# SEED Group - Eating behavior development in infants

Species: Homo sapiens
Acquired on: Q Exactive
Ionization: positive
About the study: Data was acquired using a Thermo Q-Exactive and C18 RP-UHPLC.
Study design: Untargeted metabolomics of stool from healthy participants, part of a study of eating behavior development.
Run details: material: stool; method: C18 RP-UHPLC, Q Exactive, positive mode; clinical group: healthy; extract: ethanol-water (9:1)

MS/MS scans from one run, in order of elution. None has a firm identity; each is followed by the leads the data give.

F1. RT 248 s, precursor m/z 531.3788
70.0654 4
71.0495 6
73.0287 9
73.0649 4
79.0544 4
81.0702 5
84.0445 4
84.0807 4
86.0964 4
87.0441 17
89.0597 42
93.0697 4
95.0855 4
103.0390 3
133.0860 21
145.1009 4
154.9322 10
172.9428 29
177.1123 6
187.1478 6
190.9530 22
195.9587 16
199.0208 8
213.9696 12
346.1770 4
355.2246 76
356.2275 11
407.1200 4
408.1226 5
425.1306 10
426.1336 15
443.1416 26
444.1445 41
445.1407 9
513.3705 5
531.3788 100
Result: Small ions: 145.1009 C11H13+, 95.0855 C7H11+, 89.0597 C4H9O2+, 87.0441 C4H7O2+, 86.0964 C5H12N+, 84.0445 C4H6NO+, 81.0702 C6H9+, 73.0287 C3H5O2+, 71.0495 C4H7O+, 70.0654 C4H8N+. Often a marker: 89.0597 (polyethylene glycol unit); isomers are possible. No confident formula. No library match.

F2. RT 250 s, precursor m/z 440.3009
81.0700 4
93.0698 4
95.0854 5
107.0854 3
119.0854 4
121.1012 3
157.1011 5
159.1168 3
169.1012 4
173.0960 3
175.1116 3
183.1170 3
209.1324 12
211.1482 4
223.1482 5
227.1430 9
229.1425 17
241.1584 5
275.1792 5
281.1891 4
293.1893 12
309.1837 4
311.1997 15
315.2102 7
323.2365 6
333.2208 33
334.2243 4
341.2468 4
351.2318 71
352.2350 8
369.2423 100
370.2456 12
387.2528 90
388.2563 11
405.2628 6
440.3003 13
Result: Likely formula C24H38O6 ([M+NH4]+, ion C24H42NO6+). Likely class: Steroids and steroid derivatives.
Chance of each structure for C24H38O6 [M+NH4]+: 0.15 CC(CCC(=O)O)C1CCC2C3C(=O)C(O)C4CC(O)CCC4(C)C3CC(O)C12C; 0.11 CC(CCC(=O)O)C1CCC2C3C(O)CC4CC(O)CCC4(C)C3C(=O)C(O)C12C; 0.05 CC(CCC(=O)O)C1CCC2C3C(O)CC4CC(=O)C(O)CC4(C)C3CC(O)C12C; 0.69 not listed
Annotated peaks: m/z 95.0854 C7H11+; m/z 157.1011 C12H13+; m/z 209.1324 C16H17+; m/z 223.1482 C17H19+; m/z 227.1430 C16H19O+; m/z 229.1425 C12H21O4+; m/z 241.1584 C17H21O+; m/z 293.1893 C21H25O+; m/z 309.1837 C21H25O2+; m/z 311.1997 C21H27O2+; m/z 323.2365 C23H31O+; m/z 341.2468 C23H33O2+ loss of CH9NO4; m/z 351.2318 C24H31O2+ loss of H11NO4; m/z 369.2423 C24H33O3+ loss of H9NO3; m/z 387.2528 C24H35O4+ loss of 2 H2O + NH3; m/z 405.2628 C24H37O5+ loss of H2O + NH3; m/z 440.3003 C24H42NO6+ precursor

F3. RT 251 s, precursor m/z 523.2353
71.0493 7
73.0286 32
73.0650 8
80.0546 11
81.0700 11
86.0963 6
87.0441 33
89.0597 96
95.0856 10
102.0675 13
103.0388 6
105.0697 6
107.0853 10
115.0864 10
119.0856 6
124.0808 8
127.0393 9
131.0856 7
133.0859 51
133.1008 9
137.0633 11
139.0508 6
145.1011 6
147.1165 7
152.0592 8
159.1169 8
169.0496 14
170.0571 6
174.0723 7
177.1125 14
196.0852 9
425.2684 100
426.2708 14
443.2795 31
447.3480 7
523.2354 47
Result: Neutral losses: SO3 to 443.2795. Small ions: 159.1169 C12H15+, 147.1165 C11H15+, 145.1011 C11H13+, 131.0856 C10H11+, 127.0393 C6H7O3+, 119.0856 C9H11+, 115.0864 C5H11N2O+, 107.0853 C8H11+, 105.0697 C8H9+, 103.0388 C4H7O3+, 95.0856 C7H11+, 89.0597 C4H9O2+, 87.0441 C4H7O2+, 86.0963 C5H12N+, 81.0700 C6H9+, 73.0650 C4H9O+, 73.0286 C3H5O2+, 71.0493 C4H7O+. Often a marker: 89.0597 (polyethylene glycol unit); isomers are possible. Candidate ion formulas, none certain: C27H39O8S+, score 0.25. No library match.

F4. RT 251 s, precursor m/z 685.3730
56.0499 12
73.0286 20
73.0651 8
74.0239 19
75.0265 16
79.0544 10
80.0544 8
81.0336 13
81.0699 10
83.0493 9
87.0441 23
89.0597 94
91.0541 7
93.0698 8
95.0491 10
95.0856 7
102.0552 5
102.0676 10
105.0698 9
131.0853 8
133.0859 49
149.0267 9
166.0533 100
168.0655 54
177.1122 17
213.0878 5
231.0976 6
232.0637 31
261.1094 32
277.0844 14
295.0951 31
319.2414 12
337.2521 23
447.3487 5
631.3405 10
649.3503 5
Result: Small ions: 168.0655 C8H10NO3+, 131.0853 C10H11+, 105.0698 C8H9+, 102.0552 C4H8NO2+, 95.0856 C7H11+, 95.0491 C6H7O+, 93.0698 C7H9+, 91.0541 C7H7+, 89.0597 C4H9O2+, 87.0441 C4H7O2+, 83.0493 C5H7O+, 81.0699 C6H9+, 81.0336 C5H5O+, 79.0544 C6H7+, 74.0239 C2H4NO2+, 73.0651 C4H9O+, 73.0286 C3H5O2+, 56.0499 C3H6N+. Often a marker: 89.0597 (polyethylene glycol unit); isomers are possible. Candidate ion formulas, none certain: C34H57N2O10S+, score 0.24. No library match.

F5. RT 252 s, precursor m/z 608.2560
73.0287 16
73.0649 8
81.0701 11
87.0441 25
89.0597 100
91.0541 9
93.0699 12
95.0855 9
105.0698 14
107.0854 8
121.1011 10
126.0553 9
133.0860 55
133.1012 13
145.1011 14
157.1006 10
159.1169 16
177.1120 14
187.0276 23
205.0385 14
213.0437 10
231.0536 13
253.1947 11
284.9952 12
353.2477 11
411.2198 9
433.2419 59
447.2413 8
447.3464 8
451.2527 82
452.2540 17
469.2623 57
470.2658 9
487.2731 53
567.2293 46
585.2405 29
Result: Small ions: 159.1169 C12H15+, 157.1006 C12H13+, 145.1011 C11H13+, 126.0553 C6H8NO2+, 121.1011 C9H13+, 107.0854 C8H11+, 105.0698 C8H9+, 95.0855 C7H11+, 93.0699 C7H9+, 91.0541 C7H7+, 89.0597 C4H9O2+, 87.0441 C4H7O2+, 81.0701 C6H9+, 73.0649 C4H9O+, 73.0287 C3H5O2+. Often a marker: 89.0597 (polyethylene glycol unit); isomers are possible. No confident formula. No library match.

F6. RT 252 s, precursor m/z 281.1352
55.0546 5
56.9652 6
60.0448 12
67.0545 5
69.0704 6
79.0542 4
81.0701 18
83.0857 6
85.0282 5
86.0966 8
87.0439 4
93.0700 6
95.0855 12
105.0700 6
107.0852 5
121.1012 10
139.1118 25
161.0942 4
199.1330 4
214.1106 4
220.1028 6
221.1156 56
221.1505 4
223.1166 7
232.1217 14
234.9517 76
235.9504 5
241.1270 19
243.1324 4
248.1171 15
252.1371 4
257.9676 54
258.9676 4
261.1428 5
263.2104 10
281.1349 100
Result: Small ions: 139.1118 C9H15O+, 121.1012 C9H13+, 107.0852 C8H11+, 105.0700 C8H9+, 95.0855 C7H11+, 93.0700 C7H9+, 87.0439 C4H7O2+, 86.0966 C5H12N+, 85.0282 C4H5O2+, 83.0857 C6H11+, 81.0701 C6H9+, 79.0542 C6H7+, 69.0704 C5H9+, 67.0545 C5H7+, 60.0448 C2H6NO+, 55.0546 C4H7+. No confident formula. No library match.

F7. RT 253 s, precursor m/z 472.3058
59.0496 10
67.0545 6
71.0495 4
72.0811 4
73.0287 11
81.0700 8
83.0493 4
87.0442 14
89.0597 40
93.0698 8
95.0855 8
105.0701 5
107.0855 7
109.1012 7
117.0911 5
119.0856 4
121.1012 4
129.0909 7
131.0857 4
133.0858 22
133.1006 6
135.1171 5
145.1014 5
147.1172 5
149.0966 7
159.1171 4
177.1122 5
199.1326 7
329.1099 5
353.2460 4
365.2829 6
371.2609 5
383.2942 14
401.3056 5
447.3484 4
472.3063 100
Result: Best ion formula, uncertain: C28H42NO5+. This scan alone may not settle the call.
Annotated peaks: m/z 59.0496 C3H7O+; m/z 67.0545 C5H7+; m/z 71.0495 C4H7O+; m/z 72.0811 C4H10N+; m/z 73.0287 C3H5O2+; m/z 81.0700 C6H9+; m/z 83.0493 C5H7O+; m/z 87.0442 C4H7O2+; m/z 93.0698 C7H9+; m/z 95.0855 C7H11+; m/z 105.0701 C8H9+; m/z 107.0855 C8H11+; m/z 109.1012 C8H13+; m/z 117.0911 C6H13O2+; m/z 119.0856 C9H11+; m/z 121.1012 C9H13+; m/z 129.0909 C7H13O2+; m/z 131.0857 C10H11+; m/z 135.1171 C10H15+; m/z 145.1014 C11H13+; m/z 147.1172 C11H15+; m/z 149.0966 C10H13O+; m/z 159.1171 C12H15+; m/z 199.1326 C11H19O3+; m/z 353.2460 C24H33O2+; m/z 365.2829 C26H37O+; m/z 371.2609 C27H33N+•; m/z 383.2942 C26H39O2+ loss of C2H3NO3; m/z 401.3056 C26H41O3+ loss of C2HNO2; m/z 472.3063 C28H42NO5+ precursor

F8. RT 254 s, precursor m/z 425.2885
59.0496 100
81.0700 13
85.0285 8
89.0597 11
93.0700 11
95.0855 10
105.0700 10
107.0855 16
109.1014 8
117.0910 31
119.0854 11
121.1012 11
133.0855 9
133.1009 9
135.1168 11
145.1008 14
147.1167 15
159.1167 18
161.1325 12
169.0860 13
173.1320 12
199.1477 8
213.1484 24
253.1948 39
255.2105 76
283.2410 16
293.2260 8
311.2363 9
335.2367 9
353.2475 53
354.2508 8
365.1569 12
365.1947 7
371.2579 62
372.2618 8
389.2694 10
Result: Likely formula C24H40O6 ([M+H]+, ion C24H41O6+). Likely class: Steroids and steroid derivatives.
Annotated peaks: m/z 59.0496 C3H7O+; m/z 81.0700 C6H9+; m/z 85.0285 C4H5O2+; m/z 93.0700 C7H9+; m/z 95.0855 C7H11+; m/z 105.0700 C8H9+; m/z 107.0855 C8H11+; m/z 109.1014 C8H13+; m/z 117.0910 C6H13O2+; m/z 119.0854 C9H11+; m/z 121.1012 C9H13+; m/z 135.1168 C10H15+; m/z 145.1008 C11H13+; m/z 147.1167 C11H15+; m/z 159.1167 C12H15+; m/z 161.1325 C12H17+; m/z 169.0860 C9H13O3+; m/z 173.1320 C13H17+; m/z 199.1477 C15H19+; m/z 213.1484 C12H21O3+; m/z 283.2410 C21H31+; m/z 293.2260 C22H29+; m/z 311.2363 C22H31O+; m/z 335.2367 C24H31O+ loss of H10O5; m/z 353.2475 C24H33O2+ loss of H8O4; m/z 371.2579 C24H35O3+ loss of 3 H2O; m/z 389.2694 C24H37O4+ loss of 2 H2O

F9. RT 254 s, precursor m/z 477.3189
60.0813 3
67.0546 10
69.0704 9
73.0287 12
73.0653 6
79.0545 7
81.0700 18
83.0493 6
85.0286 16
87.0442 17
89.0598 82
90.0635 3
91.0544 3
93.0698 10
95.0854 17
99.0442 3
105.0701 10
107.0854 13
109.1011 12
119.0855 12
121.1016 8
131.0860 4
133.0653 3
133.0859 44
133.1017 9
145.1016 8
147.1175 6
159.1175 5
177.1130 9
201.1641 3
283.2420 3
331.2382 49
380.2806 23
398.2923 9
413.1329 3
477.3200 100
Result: Small ions: 159.1175 C12H15+, 147.1175 C11H15+, 145.1016 C11H13+, 121.1016 C9H13+, 119.0855 C9H11+, 109.1011 C8H13+, 107.0854 C8H11+, 105.0701 C8H9+, 95.0854 C7H11+, 93.0698 C7H9+, 89.0598 C4H9O2+, 87.0442 C4H7O2+, 85.0286 C4H5O2+, 83.0493 C5H7O+, 81.0700 C6H9+, 79.0545 C6H7+, 73.0653 C4H9O+, 73.0287 C3H5O2+, 69.0704 C5H9+, 67.0546 C5H7+. Often a marker: 89.0598 (polyethylene glycol unit), 85.0286 (the acylcarnitine marker); isomers are possible. No confident formula. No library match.

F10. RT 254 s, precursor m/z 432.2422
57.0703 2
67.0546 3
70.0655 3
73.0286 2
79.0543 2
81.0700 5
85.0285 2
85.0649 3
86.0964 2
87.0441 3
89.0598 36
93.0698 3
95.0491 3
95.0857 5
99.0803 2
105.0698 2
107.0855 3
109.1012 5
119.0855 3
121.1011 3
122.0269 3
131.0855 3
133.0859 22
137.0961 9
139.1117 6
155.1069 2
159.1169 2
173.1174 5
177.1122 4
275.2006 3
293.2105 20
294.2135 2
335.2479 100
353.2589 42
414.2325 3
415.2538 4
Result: Best ion formula, uncertain: C21H38NO6S+. This scan alone may not settle the call.

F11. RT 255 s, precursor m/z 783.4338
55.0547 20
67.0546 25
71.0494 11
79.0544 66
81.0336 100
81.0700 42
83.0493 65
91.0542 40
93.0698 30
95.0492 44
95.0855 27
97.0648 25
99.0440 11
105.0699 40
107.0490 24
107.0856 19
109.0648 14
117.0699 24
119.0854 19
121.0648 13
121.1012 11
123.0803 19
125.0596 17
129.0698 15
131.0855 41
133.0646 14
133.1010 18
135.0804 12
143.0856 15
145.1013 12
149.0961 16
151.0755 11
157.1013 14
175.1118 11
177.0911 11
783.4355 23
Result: Likely formula C35H68O17 ([M+Na]+, ion C35H68NaO17+). Another ion of the same compound would help confirm this.
Annotated peaks: m/z 55.0547 C4H7+; m/z 67.0546 C5H7+; m/z 71.0494 C4H7O+; m/z 79.0544 C6H7+; m/z 81.0336 C5H5O+; m/z 81.0700 C6H9+; m/z 83.0493 C5H7O+; m/z 91.0542 C7H7+; m/z 93.0698 C7H9+; m/z 95.0492 C6H7O+; m/z 95.0855 C7H11+; m/z 97.0648 C6H9O+; m/z 99.0440 C5H7O2+; m/z 105.0699 C8H9+; m/z 107.0490 C7H7O+; m/z 107.0856 C8H11+; m/z 109.0648 C7H9O+; m/z 117.0699 C9H9+; m/z 119.0854 C9H11+; m/z 121.0648 C8H9O+; m/z 121.1012 C9H13+; m/z 123.0803 C8H11O+; m/z 125.0596 C7H9O2+; m/z 129.0698 C10H9+; m/z 131.0855 C10H11+; m/z 133.0646 C9H9O+; m/z 135.0804 C9H11O+; m/z 143.0856 C11H11+; m/z 145.1013 C11H13+; m/z 149.0961 C10H13O+; m/z 151.0755 C9H11O2+; m/z 157.1013 C12H13+; m/z 175.1118 C12H15O+; m/z 177.0911 C11H13O2+; m/z 783.4355 C35H68NaO17+ precursor

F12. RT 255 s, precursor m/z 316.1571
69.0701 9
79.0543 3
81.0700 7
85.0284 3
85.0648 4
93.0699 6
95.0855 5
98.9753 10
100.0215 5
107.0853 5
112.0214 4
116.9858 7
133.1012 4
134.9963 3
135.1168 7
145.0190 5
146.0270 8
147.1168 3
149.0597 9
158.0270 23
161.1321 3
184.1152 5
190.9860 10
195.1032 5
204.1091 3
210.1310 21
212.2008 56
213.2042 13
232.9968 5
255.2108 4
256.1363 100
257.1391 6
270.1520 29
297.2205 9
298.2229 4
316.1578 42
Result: Neutral losses: CH2O2 to 270.1520, C2H4O2 to 256.1363. Candidate ion formulas, none certain: C15H26NO4S+, score 0.81. The first would be C15H25NO4S as [M+H]+. Under C15H26NO4S+: peaks explained: 270.1520 C14H24NO2S+, 256.1363 C13H22NO2S+, 212.2008 C13H26NO+, 210.1310 C12H20NS+, 184.1152 C10H18NS+, 158.0270 C6H8NO2S+, 149.0597 C9H9O2+, 146.0270 C5H8NO2S+, 135.1168 C10H15+, 107.0853 C8H11+, 100.0215 C4H6NS+, 98.9753 H3O4S+, 95.0855 C7H11+, 93.0699 C7H9+, 85.0648 C5H9O+, 81.0700 C6H9+, 69.0701 C5H9+. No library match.

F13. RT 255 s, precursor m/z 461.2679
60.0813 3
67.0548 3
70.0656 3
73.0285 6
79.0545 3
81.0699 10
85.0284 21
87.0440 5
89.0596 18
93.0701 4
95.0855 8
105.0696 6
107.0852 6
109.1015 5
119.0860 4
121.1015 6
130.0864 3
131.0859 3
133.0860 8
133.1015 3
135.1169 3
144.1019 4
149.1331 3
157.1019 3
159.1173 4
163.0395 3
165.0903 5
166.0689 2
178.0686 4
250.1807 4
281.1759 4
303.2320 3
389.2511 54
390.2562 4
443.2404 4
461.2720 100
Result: Small ions: 159.1173 C12H15+, 157.1019 C12H13+, 144.1019 C7H14NO2+, 130.0864 C6H12NO2+, 121.1015 C9H13+, 119.0860 C9H11+, 109.1015 C8H13+, 107.0852 C8H11+, 105.0696 C8H9+, 95.0855 C7H11+, 93.0701 C7H9+, 89.0596 C4H9O2+, 87.0440 C4H7O2+, 85.0284 C4H5O2+, 81.0699 C6H9+, 79.0545 C6H7+, 73.0285 C3H5O2+, 70.0656 C4H8N+, 67.0548 C5H7+, 60.0813 C3H10N+. Often a marker: 89.0596 (polyethylene glycol unit), 85.0284 (the acylcarnitine marker); isomers are possible. No confident formula. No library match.

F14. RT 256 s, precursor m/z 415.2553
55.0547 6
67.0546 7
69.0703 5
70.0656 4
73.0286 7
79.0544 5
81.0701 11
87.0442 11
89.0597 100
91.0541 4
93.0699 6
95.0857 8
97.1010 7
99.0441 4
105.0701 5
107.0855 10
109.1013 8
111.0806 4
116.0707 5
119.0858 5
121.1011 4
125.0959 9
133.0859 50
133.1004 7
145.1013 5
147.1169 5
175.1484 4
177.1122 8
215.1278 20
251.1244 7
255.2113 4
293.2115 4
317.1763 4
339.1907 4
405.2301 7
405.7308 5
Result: [M+H]+ of C18H38O10, probably Nonaethylene glycol, OCCOCCOCCOCCOCCOCCOCCOCCOCCO. Likely class: Organooxygen compounds. This scan alone may not settle the call.
Chance of each structure for C18H38O10 [M+H]+: 0.83 Nonaethylene glycol, OCCOCCOCCOCCOCCOCCOCCOCCOCCO; 0.17 not listed
Annotated peaks: m/z 55.0547 C4H7+; m/z 67.0546 C5H7+; m/z 69.0703 C5H9+; m/z 73.0286 C3H5O2+; m/z 79.0544 C6H7+; m/z 81.0701 C6H9+; m/z 87.0442 C4H7O2+; m/z 89.0597 C4H9O2+; m/z 93.0699 C7H9+; m/z 95.0857 C7H11+; m/z 97.1010 C7H13+; m/z 105.0701 C8H9+; m/z 107.0855 C8H11+; m/z 109.1013 C8H13+; m/z 119.0858 C9H11+; m/z 121.1011 C9H13+; m/z 125.0959 C8H13O+; m/z 145.1013 C11H13+; m/z 147.1169 C11H15+; m/z 175.1484 C13H19+; m/z 177.1122 C8H17O4+; m/z 215.1278 C11H19O4+

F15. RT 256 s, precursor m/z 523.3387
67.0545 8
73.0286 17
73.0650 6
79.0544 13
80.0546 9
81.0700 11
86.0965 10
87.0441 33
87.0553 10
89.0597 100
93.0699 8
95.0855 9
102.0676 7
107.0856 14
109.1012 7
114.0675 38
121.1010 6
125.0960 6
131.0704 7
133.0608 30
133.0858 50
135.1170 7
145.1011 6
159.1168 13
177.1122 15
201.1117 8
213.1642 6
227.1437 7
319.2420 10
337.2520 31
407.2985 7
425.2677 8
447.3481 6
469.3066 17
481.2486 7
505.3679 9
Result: [M+H]+ of C28H46N2O7; probably Asn-CA, CC(CCC(=O)NC(CC(N)=O)C(=O)O)C1CCC2C3C(O)CC4CC(O)CCC4(C)C3CC(O)C12C or a near isomer. Likely class: Steroids and steroid derivatives. This scan alone may not settle the call.
Chance of each structure for C28H46N2O7 [M+H]+: 0.15 Asn-CA, CC(CCC(=O)NC(CC(N)=O)C(=O)O)C1CCC2C3C(O)CC4CC(O)CCC4(C)C3CC(O)C12C; 0.04 CC(CCC(=O)NCC(=O)NCC(=O)O)C1CCC2C3C(O)CC4CC(O)CCC4(C)C3CC(O)C12C; 0.81 not listed
Annotated peaks: m/z 67.0545 C5H7+; m/z 73.0286 C3H5O2+; m/z 73.0650 C4H9O+; m/z 79.0544 C6H7+; m/z 81.0700 C6H9+; m/z 86.0965 C5H12N+; m/z 87.0441 C4H7O2+; m/z 87.0553 C3H7N2O+; m/z 93.0699 C7H9+; m/z 95.0855 C7H11+; m/z 107.0856 C8H11+; m/z 109.1012 C8H13+; m/z 121.1010 C9H13+; m/z 125.0960 C8H13O+; m/z 131.0704 C6H11O3+; m/z 133.0608 C4H9N2O3+; m/z 135.1170 C10H15+; m/z 145.1011 C11H13+; m/z 159.1168 C12H15+; m/z 201.1117 C10H17O4+; m/z 213.1642 C16H21+; m/z 227.1437 C16H19O+; m/z 407.2985 C21H43O7+; m/z 425.2677 C27H37O4+ loss of CH10N2O3; m/z 469.3066 C28H41N2O4+ loss of 3 H2O

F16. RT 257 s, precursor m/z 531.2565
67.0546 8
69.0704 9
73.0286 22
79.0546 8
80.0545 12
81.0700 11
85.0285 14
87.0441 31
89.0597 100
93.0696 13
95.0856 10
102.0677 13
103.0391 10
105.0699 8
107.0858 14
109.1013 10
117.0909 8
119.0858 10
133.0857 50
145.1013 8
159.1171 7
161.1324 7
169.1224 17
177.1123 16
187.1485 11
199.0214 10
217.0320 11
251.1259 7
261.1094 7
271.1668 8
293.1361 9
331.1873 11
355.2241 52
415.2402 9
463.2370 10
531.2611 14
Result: Likely formula C27H40O9 ([M+Na]+, ion C27H40NaO9+).
Chance of each structure for C27H40O9 [M+Na]+: 0.39 CC12CCC(O)CC1=CCC1C2CCC2(C)C(C(=O)COC3OC(C(=O)O)C(O)C(O)C3O)CCC12; 0.04 CC(=O)C1(O)CCC2C3CCC4CC(OC5OC(C(=O)O)C(O)C(O)C5O)=CCC4(C)C3CCC21C; 0.57 not listed
Annotated peaks: m/z 67.0546 C5H7+; m/z 69.0704 C5H9+; m/z 73.0286 C3H5O2+; m/z 79.0546 C6H7+; m/z 81.0700 C6H9+; m/z 85.0285 C4H5O2+; m/z 87.0441 C4H7O2+; m/z 89.0597 C4H9O2+; m/z 93.0696 C7H9+; m/z 95.0856 C7H11+; m/z 103.0391 C4H7O3+; m/z 105.0699 C8H9+; m/z 107.0858 C8H11+; m/z 109.1013 C8H13+; m/z 117.0909 C6H13O2+; m/z 119.0858 C9H11+; m/z 145.1013 C11H13+; m/z 159.1171 C12H15+; m/z 161.1324 C12H17+; m/z 169.1224 C10H17O2+; m/z 177.1123 C8H17O4+; m/z 187.1485 C14H19+; m/z 199.0214 C6H8NaO6+; m/z 217.0320 C6H10NaO7+; m/z 251.1259 C12H20NaO4+; m/z 261.1094 C13H18NaO4+; m/z 271.1668 C16H24NaO2+; m/z 293.1361 C14H22NaO5+; m/z 331.1873 C18H28NaO4+; m/z 355.2241 C21H32NaO3+; m/z 531.2611 C27H40NaO9+ precursor
